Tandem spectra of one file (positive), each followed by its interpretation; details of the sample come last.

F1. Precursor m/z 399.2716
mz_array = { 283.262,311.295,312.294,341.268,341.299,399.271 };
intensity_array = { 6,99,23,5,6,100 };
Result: Formula candidates: C22H39O6+ (score 0.11, explains 67%). RT = 8.6 min

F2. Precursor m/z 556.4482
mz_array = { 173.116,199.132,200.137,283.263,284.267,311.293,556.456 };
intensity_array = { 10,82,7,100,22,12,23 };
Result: Likely formula C28H58O9 ([M+NH4]+, ion C28H62NO9+). A better scan would help confirm this. Estimated probability 0.76. RT = 8.6 min.
Candidates for C28H58O9 [M+NH4]+, with the chance of each: Octaethylene glycol monododecyl ether, CCCCCCCCCCCCOCCOCCOCCOCCOCCOCCOCCOCCO 48%; other 52%
Assigned peaks: 283.263 C18H35O2+; 199.132 C11H19O3+; 173.116 C9H17O3+

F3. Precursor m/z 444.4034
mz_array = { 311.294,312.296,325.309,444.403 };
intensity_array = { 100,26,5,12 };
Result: Best ion formula, uncertain: C26H54NO4+. Estimated probability 0.68. RT = 8.7 min.
Candidates for C26H54NO4 [M]+, with the chance of each: CCCCCCCCCCCCCCCCCC(=O)OCC[N+](C)(C)CCOCCO (in silico) 11%; other 89%
Assigned peaks: 444.403 C26H54NO4+ (precursor); 325.309 C21H41O2+ (C5H13NO2 lost); 311.294 C20H39O2+ (C6H15NO2 lost)

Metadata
Species named by the depositors: Homo sapiens
Mass spectrometer: maXis
Preparation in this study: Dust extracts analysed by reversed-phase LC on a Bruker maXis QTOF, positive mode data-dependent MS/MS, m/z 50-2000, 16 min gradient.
Material: child mattress dust
Health: no asthma
Title: Mattress Dust
